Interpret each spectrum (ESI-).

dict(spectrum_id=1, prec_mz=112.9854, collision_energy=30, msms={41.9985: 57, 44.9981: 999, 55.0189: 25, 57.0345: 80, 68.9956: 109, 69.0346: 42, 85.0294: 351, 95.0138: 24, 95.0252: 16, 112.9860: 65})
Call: Likely formula C2HF3O2 ([M-H]-, ion C2F3O2-). Much of the strong signal is not assigned to this ion. tR 0.8 min.

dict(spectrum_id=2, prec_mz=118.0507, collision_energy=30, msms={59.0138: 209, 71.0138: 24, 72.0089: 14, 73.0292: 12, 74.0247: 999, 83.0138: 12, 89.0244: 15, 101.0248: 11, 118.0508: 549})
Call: [M-H]- of C4H9NO3; best candidate, uncertain: threonine, CC(O)C(N)C(=O)O. Likely class: Carboxylic acids and derivatives. tR 0.8 min.
Candidates for C4H9NO3 [M-H]-, with the chance of each: 0.70 threonine, CC(O)C(N)C(=O)O | 0.30 none of these
Annotated peaks: m/z 118.0508 precursor | m/z 74.0247 C2H4NO2- (loss of C2H4O) | m/z 59.0138 C2H3O2- (loss of C2H5NO)

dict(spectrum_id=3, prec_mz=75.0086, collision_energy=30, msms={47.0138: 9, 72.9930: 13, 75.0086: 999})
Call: Best ion formula, uncertain: C2H3O3-. Possibly formed in the source. tR 0.8 min.

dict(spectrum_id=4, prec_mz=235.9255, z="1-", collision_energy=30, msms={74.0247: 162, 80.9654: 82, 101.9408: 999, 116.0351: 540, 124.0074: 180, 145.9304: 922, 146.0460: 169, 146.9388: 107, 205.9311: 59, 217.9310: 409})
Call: Reads as inorganic or metal-containing ion. This scan alone may not settle the call. tR 0.9 min.

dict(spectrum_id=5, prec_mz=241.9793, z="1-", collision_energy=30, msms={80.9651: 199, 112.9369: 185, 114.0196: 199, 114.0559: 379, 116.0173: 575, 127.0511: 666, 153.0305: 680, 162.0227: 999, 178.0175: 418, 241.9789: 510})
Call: Best ion formula, uncertain: C5H8NO6S2-. tR 0.9 min.
Candidates for C5H9NO6S2 [M-H]-, with the chance of each: 0.11 2-(2-sulfosulfanylpropanoylamino)acetic acid, CC(SS(=O)(=O)O)C(=O)NCC(=O)O | 0.05 CC(=O)NC(CSS(=O)(=O)O)C(=O)O (in silico) | 0.84 none of these
Annotated peaks: m/z 241.9789 precursor | m/z 178.0175 C5H8NO4S- (loss of O2S) | m/z 162.0227 C5H8NO3S- (loss of SO3) | m/z 116.0173 C4H6NOS- | m/z 114.0559 C5H8NO2- | m/z 114.0196 C4H4NO3- | m/z 112.9369 HO3S2- | m/z 80.9651 HO3S-

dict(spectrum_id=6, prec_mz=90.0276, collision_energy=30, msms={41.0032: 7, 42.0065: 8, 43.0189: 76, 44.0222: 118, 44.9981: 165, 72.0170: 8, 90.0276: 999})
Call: The ion is C3H5O3-. What was isolated is the M+1 isotope of that ion. tR 1.0 min.

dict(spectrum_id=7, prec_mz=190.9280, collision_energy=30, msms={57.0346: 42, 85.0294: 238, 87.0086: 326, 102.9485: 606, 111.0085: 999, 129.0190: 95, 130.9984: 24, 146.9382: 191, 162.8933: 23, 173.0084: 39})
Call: Reads as inorganic or metal-containing ion. The spectrum may be mixed. tR 1.0 min.

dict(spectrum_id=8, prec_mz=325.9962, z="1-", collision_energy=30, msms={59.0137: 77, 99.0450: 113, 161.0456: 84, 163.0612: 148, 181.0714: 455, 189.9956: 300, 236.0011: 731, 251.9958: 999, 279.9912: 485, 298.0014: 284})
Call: Probably not a sample metabolite as such: iron adduct ion, FeC11H12NO7-. tR 1.0 min.

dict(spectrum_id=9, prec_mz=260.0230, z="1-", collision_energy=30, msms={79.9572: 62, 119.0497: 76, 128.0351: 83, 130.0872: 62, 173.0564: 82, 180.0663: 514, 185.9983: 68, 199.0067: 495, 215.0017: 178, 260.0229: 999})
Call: [M-H]- of C9H11NO6S, probably tyrosine O-sulfate, NC(Cc1ccc(OS(=O)(=O)O)cc1)C(=O)O. tR 1.0 min.
Candidates for C9H11NO6S [M-H]-, with the chance of each: 0.75 tyrosine O-sulfate, NC(Cc1ccc(OS(=O)(=O)O)cc1)C(=O)O | 0.25 none of these
Annotated peaks: m/z 260.0229 precursor | m/z 215.0017 C8H7O5S- (loss of CH3NO) | m/z 199.0067 C8H7O4S- (loss of CH3NO2) | m/z 185.9983 C7H6O4S-• | m/z 180.0663 C9H10NO3- (piece *Oc1ccc(CC(N)C(=O)O)cc1) | m/z 128.0351 C5H6NO3- | m/z 119.0497 C8H7O-

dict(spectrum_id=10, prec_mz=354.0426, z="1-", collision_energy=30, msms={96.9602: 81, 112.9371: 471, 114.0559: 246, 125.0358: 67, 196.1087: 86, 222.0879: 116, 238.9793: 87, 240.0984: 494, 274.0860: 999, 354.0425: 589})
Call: Precursor loses SO3 to 274.0860. Fragments with one fitting formula: 125.0358 C5H5N2O2-, 114.0559 C5H8NO2-. No confident formula. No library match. tR 1.0 min.

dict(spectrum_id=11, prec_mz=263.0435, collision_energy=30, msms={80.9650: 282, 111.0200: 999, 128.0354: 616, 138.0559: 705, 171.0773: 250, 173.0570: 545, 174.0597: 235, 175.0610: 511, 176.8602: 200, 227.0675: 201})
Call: [M+Cl]- of C9H12N2O5; best candidate, uncertain: deoxyuridine, O=c1ccn(C2CC(O)C(CO)O2)c(=O)[nH]1. tR 1.1 min.
Candidates for C9H12N2O5 [M+Cl]-, with the chance of each: 0.53 deoxyuridine, O=c1ccn(C2CC(O)C(CO)O2)c(=O)[nH]1 | 0.07 CC1OC(n2ccc(=O)[nH]c2=O)C(O)C1O | 0.40 none of these
Annotated peaks: m/z 227.0675 C9H11N2O5- (loss of HCl) | m/z 175.0610 C7H11O5- (loss of C2HClN2) | m/z 173.0570 C6H9N2O4- (loss of C3H3ClO) | m/z 171.0773 C7H11N2O3- (loss of C2HClO2) | m/z 138.0559 C7H8NO2- | m/z 128.0354 C5H6NO3- | m/z 111.0200 C4H3N2O2-

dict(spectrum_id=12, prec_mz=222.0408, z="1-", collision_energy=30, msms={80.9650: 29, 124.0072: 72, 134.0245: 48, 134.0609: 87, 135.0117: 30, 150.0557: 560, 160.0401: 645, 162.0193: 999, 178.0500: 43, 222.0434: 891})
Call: Precursor loses C2H4O2 to 162.0193. Tentative formulas, best first: C10H8NO5-, score 0.80. If right, neutral C10H9NO5, [M-H]-. If C10H8NO5-: peaks explained: 178.0500 C9H8NO3-, 160.0401 C9H6NO2-, 150.0557 C8H8NO2-, 134.0609 C8H8NO-, 134.0245 C7H4NO2-. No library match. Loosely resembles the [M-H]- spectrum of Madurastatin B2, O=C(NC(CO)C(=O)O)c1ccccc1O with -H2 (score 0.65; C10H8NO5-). tR 1.1 min.

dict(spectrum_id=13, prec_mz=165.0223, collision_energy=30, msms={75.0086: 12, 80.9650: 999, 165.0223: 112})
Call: Likely formula C5H10O4S ([M-H]-, ion C5H9O4S-). tR 1.1 min.
Annotated peaks: m/z 165.0223 precursor | m/z 80.9650 HO3S- (loss of C5H8O)

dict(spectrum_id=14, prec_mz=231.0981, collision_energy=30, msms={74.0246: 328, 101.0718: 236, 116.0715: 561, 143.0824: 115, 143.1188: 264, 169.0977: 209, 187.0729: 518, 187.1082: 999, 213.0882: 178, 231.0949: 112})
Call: Tentatively Aspartyl-Valine, CC(C)C(NC(=O)C(N)CC(=O)O)C(=O)O or a related isomer (C9H16N2O5, [M-H]-). Likely class: Carboxylic acids and derivatives. tR 1.1 min.
Candidates for C9H16N2O5 [M-H]-, with the chance of each: 0.70 Aspartyl-Valine, CC(C)C(NC(=O)C(N)CC(=O)O)C(=O)O | 0.30 none of these
Annotated peaks: m/z 213.0882 C9H13N2O4- (loss of H2O) | m/z 187.1082 C8H15N2O3- (loss of CO2) | m/z 187.0729 C7H11N2O4- (loss of C2H4O) | m/z 169.0977 C8H13N2O2- (loss of CH2O3) | m/z 143.1188 C7H15N2O- (loss of C2O4) | m/z 143.0824 C6H11N2O2- (loss of C3H4O3) | m/z 116.0715 C5H10NO2- | m/z 101.0718 C4H9N2O- | m/z 74.0246 C2H4NO2-

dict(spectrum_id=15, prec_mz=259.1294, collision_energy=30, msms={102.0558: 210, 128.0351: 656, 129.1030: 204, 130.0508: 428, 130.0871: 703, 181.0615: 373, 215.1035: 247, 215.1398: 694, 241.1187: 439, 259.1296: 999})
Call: Tentatively Leu-Glu, CC(C)CC(N)C(=O)NC(CCC(=O)O)C(=O)O or a related isomer (C11H20N2O5, [M-H]-). Likely class: Carboxylic acids and derivatives. tR 1.1 min.
Candidates for C11H20N2O5 [M-H]-, with the chance of each: 0.10 Leu-Glu, CC(C)CC(N)C(=O)NC(CCC(=O)O)C(=O)O | 0.07 Isoleucylglutamate, CCC(C)C(N)C(=O)NC(CCC(=O)O)C(=O)O | 0.83 none of these
Annotated peaks: m/z 259.1296 precursor | m/z 241.1187 C11H17N2O4- (loss of H2O) | m/z 215.1398 C10H19N2O3- (loss of CO2) | m/z 215.1035 C9H15N2O4- (loss of C2H4O) | m/z 181.0615 C8H9N2O3- (loss of C3H10O2) | m/z 130.0871 C6H12NO2- | m/z 130.0508 C5H8NO3- | m/z 129.1030 C6H13N2O- | m/z 128.0351 C5H6NO3- | m/z 102.0558 C4H8NO2-

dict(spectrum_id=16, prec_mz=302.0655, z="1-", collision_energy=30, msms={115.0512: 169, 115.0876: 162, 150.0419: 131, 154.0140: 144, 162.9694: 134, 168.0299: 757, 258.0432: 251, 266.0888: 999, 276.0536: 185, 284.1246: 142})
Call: [M+Cl]- of C10H13N5O4; best candidate, uncertain: 2'-Deoxyguanosine, N=c1nc(O)c2ncn(C3CC(O)C(CO)O3)c2[nH]1. Likely class: Purine nucleosides. The spectrum may be mixed. tR 1.1 min.
Candidates for C10H13N5O4 [M+Cl]-, with the chance of each: 0.62 2'-Deoxyguanosine, N=c1nc(O)c2ncn(C3CC(O)C(CO)O3)c2[nH]1 | 0.04 Nc1nc(=O)[nH]c2c1ncn2C1CC(O)C(CO)O1 | 0.03 Nc1nc2nn(C3CC(O)C(CO)O3)cc2c(=O)[nH]1 | 0.31 none of these
Annotated peaks: m/z 266.0888 C10H12N5O4- (loss of HCl) | m/z 150.0419 C5H4N5O- | m/z 115.0876 C5H11N2O- | m/z 115.0512 C4H7N2O2-

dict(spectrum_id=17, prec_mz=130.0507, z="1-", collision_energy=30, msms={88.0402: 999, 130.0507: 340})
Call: Likely formula C5H9NO3 ([M-H]-, ion C5H8NO3-). Likely class: Carboxylic acids and derivatives. This scan alone may not settle the call. tR 1.1 min.
Candidates for C5H9NO3 [M-H]-, with the chance of each: 0.37 N-acetylalanine, CC(=O)NC(C)C(=O)O | 0.10 2-(1-hydroxyethenylamino)propanoic acid, C=C(O)NC(C)C(=O)O | 0.09 N-Acetyl-beta-alanine, CC(=O)NCCC(=O)O | 0.44 none of these
Annotated peaks: m/z 130.0507 precursor | m/z 88.0402 C3H6NO2- (loss of C2H2O)

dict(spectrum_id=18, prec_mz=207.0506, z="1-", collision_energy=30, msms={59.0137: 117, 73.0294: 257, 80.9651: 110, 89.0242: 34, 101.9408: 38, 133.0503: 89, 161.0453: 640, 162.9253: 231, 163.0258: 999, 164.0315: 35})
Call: The ion is C7H11O7-. tR 1.1 min.

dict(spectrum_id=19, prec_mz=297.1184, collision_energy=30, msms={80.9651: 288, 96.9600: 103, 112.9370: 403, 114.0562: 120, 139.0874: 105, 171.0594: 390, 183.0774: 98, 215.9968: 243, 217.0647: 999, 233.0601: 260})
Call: Best ion formula, uncertain: C11H21O9-. Much of the strong signal is not assigned to this ion. The spectrum may be mixed. tR 1.1 min.

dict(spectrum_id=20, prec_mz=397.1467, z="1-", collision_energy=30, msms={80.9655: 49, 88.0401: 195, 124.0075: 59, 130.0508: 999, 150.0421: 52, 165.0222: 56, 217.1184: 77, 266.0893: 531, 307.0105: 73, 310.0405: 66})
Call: Fragments with one fitting formula: 130.0508 C5H8NO3-, 88.0401 C3H6NO2-. No confident formula. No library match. tR 1.1 min.

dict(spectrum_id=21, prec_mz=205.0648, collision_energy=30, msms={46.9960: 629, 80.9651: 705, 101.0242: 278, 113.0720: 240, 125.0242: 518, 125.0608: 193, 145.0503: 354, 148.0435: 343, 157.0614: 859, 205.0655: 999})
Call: Likely Glycylmethionine, CSCCC(NC(=O)CN)C(=O)O or a close isomer (C7H14N2O3S, [M-H]-). Likely class: Carboxylic acids and derivatives. The spectrum may be mixed. tR 1.1 min.
Candidates for C7H14N2O3S [M-H]-, with the chance of each: 0.76 Glycylmethionine, CSCCC(NC(=O)CN)C(=O)O | 0.24 none of these
Annotated peaks: m/z 205.0655 precursor | m/z 157.0614 C6H9N2O3- (loss of CH4S) | m/z 148.0435 C5H10NO2S- (loss of C2H3NO) | m/z 125.0608 C7H9O2- (loss of H4N2OS) | m/z 125.0242 C6H5O3- (loss of CH8N2S) | m/z 113.0720 C5H9N2O- (loss of C2H4O2S) | m/z 101.0242 C4H5O3- | m/z 80.9651 HO3S- | m/z 46.9960 CH3S-

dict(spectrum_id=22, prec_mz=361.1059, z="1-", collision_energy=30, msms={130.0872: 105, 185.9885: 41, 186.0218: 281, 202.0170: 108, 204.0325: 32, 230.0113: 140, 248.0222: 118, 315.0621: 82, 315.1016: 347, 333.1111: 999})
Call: Precursor loses CO to 333.1111, CH2O2 to 315.1016. Fragments with one fitting formula: 130.0872 C6H12NO2-. No confident formula. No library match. tR 1.1 min.

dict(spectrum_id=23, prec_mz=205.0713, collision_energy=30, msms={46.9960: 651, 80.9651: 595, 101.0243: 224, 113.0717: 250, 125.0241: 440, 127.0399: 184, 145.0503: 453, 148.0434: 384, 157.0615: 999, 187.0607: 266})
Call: Precursor loses C2H4O2 to 145.0503. Fragments with one fitting formula: 157.0615 C6H9N2O3-, 145.0503 C6H9O4-, 127.0399 C6H7O3-, 113.0717 C5H9N2O-, 101.0243 C4H5O3-. No confident formula. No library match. The spectrum may be mixed. tR 1.1 min.

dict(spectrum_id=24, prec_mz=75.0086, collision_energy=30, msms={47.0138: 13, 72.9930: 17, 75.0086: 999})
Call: Best ion formula, uncertain: C2H3O3-. Possibly formed in the source. tR 1.1 min.

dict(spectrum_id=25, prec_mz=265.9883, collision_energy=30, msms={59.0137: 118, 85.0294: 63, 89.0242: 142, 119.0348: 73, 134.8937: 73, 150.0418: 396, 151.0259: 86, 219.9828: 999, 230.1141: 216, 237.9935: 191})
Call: Precursor loses CO to 237.9935, CH2O2 to 219.9828. Fragments with one fitting formula: 59.0137 C2H3O2-. No confident formula. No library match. tR 1.1 min.

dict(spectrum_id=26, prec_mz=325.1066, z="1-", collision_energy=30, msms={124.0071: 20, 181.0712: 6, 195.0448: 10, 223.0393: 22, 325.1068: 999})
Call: [M-H]- of C11H22N2O7S, probably CC(C)(CO)C(O)C(=O)NCCC(=O)NCCS(=O)(=O)O. Likely class: Carboxylic acids and derivatives. tR 1.1 min.
Candidates for C11H22N2O7S [M-H]-, with the chance of each: 0.78 CC(C)(CO)C(O)C(=O)NCCC(=O)NCCS(=O)(=O)O | 0.22 none of these
Annotated peaks: m/z 325.1068 precursor | m/z 223.0393 C6H11N2O5S- (piece *C(=O)NCCC(=O)NCCS(=O)(=O)O) | m/z 195.0448 C5H11N2O4S- (piece *NCCC(=O)NCCS(=O)(=O)O) | m/z 181.0712 C6H13O6- | m/z 124.0071 C2H6NO3S- taurine

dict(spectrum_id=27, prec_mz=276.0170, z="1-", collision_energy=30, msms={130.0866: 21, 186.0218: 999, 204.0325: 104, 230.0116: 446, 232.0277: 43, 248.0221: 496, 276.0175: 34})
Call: Best ion formula, uncertain: C9H10NO7S-. tR 1.2 min.
Annotated peaks: m/z 276.0175 precursor | m/z 248.0221 C8H10NO6S- (loss of CO) | m/z 232.0277 C8H10NO5S- (loss of CO2) | m/z 230.0116 C8H8NO5S- (loss of CH2O2) | m/z 204.0325 C7H10NO4S- (loss of C2O3) | m/z 186.0218 C7H8NO3S- (loss of C2H2O4)

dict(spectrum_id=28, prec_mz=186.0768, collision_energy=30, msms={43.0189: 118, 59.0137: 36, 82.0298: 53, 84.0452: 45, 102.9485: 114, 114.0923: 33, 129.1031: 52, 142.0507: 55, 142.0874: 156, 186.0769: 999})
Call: Likely formula C8H13NO4 ([M-H]-, ion C8H12NO4-). tR 1.2 min.
Annotated peaks: m/z 186.0769 precursor | m/z 142.0874 C7H12NO2- (loss of CO2) | m/z 142.0507 C6H8NO3- (loss of C2H4O) | m/z 114.0923 C6H12NO- (loss of C2O3) | m/z 84.0452 C4H6NO- | m/z 82.0298 C4H4NO- | m/z 59.0137 C2H3O2- | m/z 43.0189 C2H3O-

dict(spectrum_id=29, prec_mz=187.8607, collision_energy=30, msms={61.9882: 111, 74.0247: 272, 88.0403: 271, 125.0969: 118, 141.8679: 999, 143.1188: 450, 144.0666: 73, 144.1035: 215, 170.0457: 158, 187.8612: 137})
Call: Reads as inorganic or metal-containing ion. This scan alone may not settle the call. The spectrum may be mixed. tR 1.2 min.

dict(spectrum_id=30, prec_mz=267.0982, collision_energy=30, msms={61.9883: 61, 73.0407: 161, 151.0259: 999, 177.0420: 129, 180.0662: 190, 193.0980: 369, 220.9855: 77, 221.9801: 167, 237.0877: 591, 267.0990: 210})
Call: The ion is C12H15N2O5-. Likely class: Carboxylic acids and derivatives. Possibly formed in the source. The spectrum may be mixed. tR 1.3 min.
Annotated peaks: m/z 267.0990 precursor | m/z 237.0877 C11H13N2O4- (loss of CH2O) | m/z 193.0980 C10H13N2O2- (loss of C2H2O3) | m/z 180.0662 C9H10NO3- (loss of C3H5NO2) | m/z 177.0420 C9H7NO3-• | m/z 73.0407 C2H5N2O-

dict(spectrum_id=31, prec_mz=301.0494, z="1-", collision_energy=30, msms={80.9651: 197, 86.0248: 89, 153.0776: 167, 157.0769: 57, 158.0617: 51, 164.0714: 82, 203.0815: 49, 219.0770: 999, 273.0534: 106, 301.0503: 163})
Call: Best ion formula, uncertain: C11H13N2O6S-. tR 1.3 min.
Annotated peaks: m/z 301.0503 precursor | m/z 219.0770 C11H11N2O3- (loss of H2O3S) | m/z 203.0815 C11H11N2O2- (loss of H2O4S) | m/z 164.0714 C9H10NO2- | m/z 158.0617 C10H8NO- | m/z 157.0769 C10H9N2- | m/z 86.0248 C3H4NO2- | m/z 80.9651 HO3S-

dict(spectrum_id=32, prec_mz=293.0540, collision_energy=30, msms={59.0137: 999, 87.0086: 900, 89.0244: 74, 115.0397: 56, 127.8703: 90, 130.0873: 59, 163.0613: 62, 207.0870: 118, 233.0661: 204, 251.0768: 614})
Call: [M+Cl]- of C10H14N2O6; best candidate, uncertain: 5-Methyluridine, Cc1cn(C2OC(CO)C(O)C2O)c(=O)[nH]c1=O. Likely class: Pyrimidine nucleosides. This scan alone may not settle the call. The spectrum may be mixed. tR 1.3 min.
Candidates for C10H14N2O6 [M+Cl]-, with the chance of each: 0.67 5-Methyluridine, Cc1cn(C2OC(CO)C(O)C2O)c(=O)[nH]c1=O | 0.07 Cc1cn(C2OCC(O)(CO)C2O)c(=O)[nH]c1=O | 0.26 none of these
Annotated peaks: m/z 163.0613 C6H11O5- | m/z 130.0873 C6H12NO2- | m/z 115.0397 C5H7O3- | m/z 89.0244 C3H5O3- | m/z 87.0086 C3H3O3- | m/z 59.0137 C2H3O2-

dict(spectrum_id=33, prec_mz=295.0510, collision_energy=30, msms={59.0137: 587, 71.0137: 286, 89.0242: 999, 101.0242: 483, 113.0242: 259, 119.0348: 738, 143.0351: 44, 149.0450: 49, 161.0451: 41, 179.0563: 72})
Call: [M+Cl]- of C10H14N2O6; best candidate, uncertain: 5-Methyluridine, Cc1cn(C2OC(CO)C(O)C2O)c(=O)[nH]c1=O. What was isolated is the M+2 isotope of that ion. The spectrum may be mixed. tR 1.3 min.

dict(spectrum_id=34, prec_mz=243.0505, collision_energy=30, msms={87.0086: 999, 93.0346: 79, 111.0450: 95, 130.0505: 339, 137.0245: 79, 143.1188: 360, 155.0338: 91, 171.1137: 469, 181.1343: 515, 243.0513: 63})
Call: Likely formula C10H12O7 ([M-H]-, ion C10H11O7-). The spectrum may be mixed. tR 1.4 min.

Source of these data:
Sample origin: Mus musculus
Instrument: Thermo Orbitrap Exploris 120
Preparation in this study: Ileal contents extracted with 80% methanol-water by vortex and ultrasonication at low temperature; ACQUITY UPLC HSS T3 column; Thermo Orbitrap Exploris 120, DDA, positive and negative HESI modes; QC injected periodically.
Sample metadata: time: 8 weeks; dose: 24 mg/kg; treatment: sodium fluoride (gavage); strain: C57BL/6J; extract: 80% methanol-water; material: ileal contents
Title: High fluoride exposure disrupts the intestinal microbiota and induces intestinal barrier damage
